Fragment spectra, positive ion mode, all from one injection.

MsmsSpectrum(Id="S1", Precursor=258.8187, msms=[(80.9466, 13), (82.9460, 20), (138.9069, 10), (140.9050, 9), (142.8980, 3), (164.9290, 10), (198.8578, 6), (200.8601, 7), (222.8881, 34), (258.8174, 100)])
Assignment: Likely inorganic or metal-containing ion. Retention 72 s.

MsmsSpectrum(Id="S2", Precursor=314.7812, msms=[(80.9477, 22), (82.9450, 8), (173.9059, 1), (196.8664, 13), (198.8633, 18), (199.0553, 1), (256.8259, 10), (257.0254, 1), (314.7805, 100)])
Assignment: Likely inorganic or metal-containing ion. Retention 73 s.

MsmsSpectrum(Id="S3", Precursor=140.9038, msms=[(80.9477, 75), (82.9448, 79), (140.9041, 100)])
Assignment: [M+Na]+ of CHCl3; best candidate, uncertain: Chloroform, ClC(Cl)Cl. Retention 73 s.
Possible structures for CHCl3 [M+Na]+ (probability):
0.69 Chloroform, ClC(Cl)Cl
0.31 none of these
Assigned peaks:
140.9041 = CHCl3Na+ precursor
82.9448 = CHCl2+ loss of ClNa

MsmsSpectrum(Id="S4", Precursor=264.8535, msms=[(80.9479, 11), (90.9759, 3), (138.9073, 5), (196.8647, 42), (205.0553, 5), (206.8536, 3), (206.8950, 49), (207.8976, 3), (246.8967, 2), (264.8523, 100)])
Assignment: Likely inorganic or metal-containing ion. Retention 74 s.

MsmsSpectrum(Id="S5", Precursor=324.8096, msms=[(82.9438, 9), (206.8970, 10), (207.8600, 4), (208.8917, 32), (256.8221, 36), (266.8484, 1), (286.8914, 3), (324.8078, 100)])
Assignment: Likely inorganic or metal-containing ion. Retention 76 s.

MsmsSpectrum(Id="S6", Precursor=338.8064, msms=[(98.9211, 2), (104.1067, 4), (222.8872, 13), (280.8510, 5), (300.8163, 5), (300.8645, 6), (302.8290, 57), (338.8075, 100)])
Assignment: Likely inorganic or metal-containing ion. Retention 77 s.

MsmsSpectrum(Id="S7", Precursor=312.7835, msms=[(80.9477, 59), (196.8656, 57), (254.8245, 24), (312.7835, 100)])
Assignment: Reads as salt cluster ion (Cl5Na6+). Retention 78 s.

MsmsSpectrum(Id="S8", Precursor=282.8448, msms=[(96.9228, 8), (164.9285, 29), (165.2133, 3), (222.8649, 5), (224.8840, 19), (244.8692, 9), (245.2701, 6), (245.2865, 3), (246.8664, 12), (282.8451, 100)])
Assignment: Likely inorganic or metal-containing ion. This scan alone may not settle the call. Retention 78 s.

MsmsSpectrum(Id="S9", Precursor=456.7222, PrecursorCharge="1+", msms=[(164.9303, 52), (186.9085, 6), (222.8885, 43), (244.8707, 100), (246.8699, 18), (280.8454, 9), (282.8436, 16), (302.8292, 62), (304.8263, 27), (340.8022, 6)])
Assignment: Likely inorganic or metal-containing ion. Retention 78 s.

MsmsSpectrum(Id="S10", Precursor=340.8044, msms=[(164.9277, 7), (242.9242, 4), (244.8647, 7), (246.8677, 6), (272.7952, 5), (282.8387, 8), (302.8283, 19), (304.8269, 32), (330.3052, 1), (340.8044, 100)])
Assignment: Likely inorganic or metal-containing ion. Retention 78 s.

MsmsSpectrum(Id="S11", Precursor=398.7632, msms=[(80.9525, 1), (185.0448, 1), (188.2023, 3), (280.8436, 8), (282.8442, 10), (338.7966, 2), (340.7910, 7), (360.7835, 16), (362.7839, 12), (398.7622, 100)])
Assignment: Likely inorganic or metal-containing ion. This scan alone may not settle the call. Retention 79 s.

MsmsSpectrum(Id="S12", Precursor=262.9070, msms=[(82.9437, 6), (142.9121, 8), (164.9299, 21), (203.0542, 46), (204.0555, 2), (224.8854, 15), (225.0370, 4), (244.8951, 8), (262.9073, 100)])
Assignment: Likely inorganic or metal-containing ion. Retention 80 s.

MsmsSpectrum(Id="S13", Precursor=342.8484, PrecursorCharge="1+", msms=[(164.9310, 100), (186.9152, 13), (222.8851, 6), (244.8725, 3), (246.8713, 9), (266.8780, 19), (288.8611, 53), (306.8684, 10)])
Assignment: Likely inorganic or metal-containing ion. Retention 80 s.

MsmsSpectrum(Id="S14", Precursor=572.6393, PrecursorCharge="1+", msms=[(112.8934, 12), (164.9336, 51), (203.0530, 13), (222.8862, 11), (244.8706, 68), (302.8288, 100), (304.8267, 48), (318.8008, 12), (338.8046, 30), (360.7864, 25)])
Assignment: Likely inorganic or metal-containing ion. Retention 81 s.

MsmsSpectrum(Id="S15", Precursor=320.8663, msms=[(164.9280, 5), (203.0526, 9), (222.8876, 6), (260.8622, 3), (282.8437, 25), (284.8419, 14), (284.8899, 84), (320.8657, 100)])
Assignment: Likely inorganic or metal-containing ion. Retention 81 s.

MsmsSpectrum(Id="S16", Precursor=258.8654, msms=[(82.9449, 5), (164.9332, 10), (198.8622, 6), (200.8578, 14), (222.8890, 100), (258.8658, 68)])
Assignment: Likely inorganic or metal-containing ion. Retention 82 s.

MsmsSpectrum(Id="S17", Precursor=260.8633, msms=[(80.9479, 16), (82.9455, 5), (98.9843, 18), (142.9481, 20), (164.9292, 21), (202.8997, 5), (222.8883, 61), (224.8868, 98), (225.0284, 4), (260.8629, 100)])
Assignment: Likely inorganic or metal-containing ion. Retention 89 s.

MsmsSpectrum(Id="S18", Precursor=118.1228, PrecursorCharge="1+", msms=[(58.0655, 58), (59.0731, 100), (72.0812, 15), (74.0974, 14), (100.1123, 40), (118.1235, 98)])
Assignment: [M+H]+ of C6H15NO, probably N,N-Diethylethanolamine, CCN(CC)CCO. Class: Organonitrogen compounds. Retention 91 s.
Possible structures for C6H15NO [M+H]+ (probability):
0.85 N,N-Diethylethanolamine, CCN(CC)CCO
0.15 none of these
Assigned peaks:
118.1235 = C6H16NO+ precursor
100.1123 = C6H14N+ loss of H2O
74.0974 = C4H12N+ loss of C2H4O
72.0812 = C4H10N+ loss of C2H6O
58.0655 = C3H8N+ loss of C3H8O

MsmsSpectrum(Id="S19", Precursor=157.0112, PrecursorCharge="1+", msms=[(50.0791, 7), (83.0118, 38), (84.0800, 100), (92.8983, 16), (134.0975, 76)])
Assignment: No confident match or formula. Retention 93 s.

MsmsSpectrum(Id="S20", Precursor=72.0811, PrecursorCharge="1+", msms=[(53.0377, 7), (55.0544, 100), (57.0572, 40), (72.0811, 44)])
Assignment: Ion C4H10N+, likely [M+H]+ of C4H9N; structure open. Retention 100 s.
Assigned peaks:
72.0811 = C4H10N+ precursor
55.0544 = C4H7+ loss of NH3

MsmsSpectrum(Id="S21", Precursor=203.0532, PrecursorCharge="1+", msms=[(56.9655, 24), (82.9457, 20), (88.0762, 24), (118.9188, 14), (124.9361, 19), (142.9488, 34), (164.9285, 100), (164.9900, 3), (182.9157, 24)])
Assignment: Likely inorganic or metal-containing ion. Retention 105 s.

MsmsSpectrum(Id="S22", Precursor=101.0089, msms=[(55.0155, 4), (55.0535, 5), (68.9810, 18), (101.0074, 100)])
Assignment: Likely inorganic or metal-containing ion. This scan alone may not settle the call. Retention 107 s.

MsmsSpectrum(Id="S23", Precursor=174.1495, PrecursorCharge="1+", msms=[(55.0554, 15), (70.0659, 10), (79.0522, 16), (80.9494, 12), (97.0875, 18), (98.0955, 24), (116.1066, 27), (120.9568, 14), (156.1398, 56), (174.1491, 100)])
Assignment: Ion C9H20NO2+, likely [M+H]+ of C9H19NO2; structure open. Retention 108 s.
Assigned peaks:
174.1491 = C9H20NO2+ precursor
156.1398 = C9H18NO+ loss of H2O
116.1066 = C6H14NO+ loss of C3H6O
98.0955 = C6H12N+ loss of C3H8O2
70.0659 = C4H8N+
55.0554 = C4H7+

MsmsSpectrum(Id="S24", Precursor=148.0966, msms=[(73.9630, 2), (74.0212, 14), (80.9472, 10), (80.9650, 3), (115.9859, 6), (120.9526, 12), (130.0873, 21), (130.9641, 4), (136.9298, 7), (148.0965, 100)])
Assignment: Composition C6H14NO3+; not identified further. This scan alone may not settle the call. Retention 110 s.

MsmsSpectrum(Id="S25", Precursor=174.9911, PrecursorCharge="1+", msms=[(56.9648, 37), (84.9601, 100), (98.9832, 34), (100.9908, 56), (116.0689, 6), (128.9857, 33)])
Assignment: Likely inorganic or metal-containing ion. Retention 111 s.

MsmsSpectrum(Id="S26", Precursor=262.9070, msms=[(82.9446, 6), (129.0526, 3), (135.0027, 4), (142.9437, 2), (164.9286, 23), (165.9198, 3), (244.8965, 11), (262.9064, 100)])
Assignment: Likely inorganic or metal-containing ion. Retention 111 s.

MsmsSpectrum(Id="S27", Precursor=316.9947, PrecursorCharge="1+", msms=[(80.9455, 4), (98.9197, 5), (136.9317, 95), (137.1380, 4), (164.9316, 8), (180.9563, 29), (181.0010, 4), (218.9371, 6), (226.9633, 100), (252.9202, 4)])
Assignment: Likely inorganic or metal-containing ion. Retention 115 s.

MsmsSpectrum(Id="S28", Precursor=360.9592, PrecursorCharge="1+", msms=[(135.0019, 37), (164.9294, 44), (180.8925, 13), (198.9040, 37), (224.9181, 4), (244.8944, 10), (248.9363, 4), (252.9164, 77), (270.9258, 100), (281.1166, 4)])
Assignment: Likely inorganic or metal-containing ion. Retention 115 s.

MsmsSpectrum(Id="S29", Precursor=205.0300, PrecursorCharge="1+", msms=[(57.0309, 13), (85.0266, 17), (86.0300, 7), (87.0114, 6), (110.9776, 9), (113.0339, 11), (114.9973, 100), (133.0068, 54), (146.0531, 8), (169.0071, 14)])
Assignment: Formula candidates: C6H9N2O4S+ (score 0.34, explains 61%). Retention 118 s.

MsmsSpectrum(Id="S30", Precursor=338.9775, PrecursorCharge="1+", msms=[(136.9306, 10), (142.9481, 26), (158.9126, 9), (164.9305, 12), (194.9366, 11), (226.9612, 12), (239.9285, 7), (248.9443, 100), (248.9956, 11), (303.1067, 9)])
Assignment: Likely inorganic or metal-containing ion. Retention 118 s.

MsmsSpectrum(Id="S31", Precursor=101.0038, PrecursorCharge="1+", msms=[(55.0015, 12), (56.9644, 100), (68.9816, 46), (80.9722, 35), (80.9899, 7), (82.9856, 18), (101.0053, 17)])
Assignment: Likely inorganic or metal-containing ion. Retention 119 s.

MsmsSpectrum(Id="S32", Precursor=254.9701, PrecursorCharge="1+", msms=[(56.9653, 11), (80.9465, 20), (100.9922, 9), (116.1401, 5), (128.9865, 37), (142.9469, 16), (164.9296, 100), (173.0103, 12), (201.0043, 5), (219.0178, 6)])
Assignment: Likely inorganic or metal-containing ion. Retention 120 s.

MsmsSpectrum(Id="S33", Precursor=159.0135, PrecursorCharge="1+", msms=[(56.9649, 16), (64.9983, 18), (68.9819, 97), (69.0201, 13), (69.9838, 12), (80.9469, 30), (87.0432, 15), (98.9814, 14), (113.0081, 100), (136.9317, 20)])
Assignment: Losses from the precursor: CH2O2 to 113.0081. Retention 120 s.

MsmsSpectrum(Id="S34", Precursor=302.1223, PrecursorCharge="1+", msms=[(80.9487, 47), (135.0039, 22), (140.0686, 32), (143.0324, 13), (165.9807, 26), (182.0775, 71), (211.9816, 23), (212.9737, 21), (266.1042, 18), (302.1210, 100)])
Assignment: Best ion formula, uncertain: C11H21NNaO7+. Retention 121 s.

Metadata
Instrument: 6545 Q-TOF LC/MS
Study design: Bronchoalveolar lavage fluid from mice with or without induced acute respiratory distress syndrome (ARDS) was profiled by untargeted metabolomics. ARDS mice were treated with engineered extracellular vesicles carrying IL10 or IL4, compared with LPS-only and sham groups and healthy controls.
Run details: run type: pooled QC
Dataset: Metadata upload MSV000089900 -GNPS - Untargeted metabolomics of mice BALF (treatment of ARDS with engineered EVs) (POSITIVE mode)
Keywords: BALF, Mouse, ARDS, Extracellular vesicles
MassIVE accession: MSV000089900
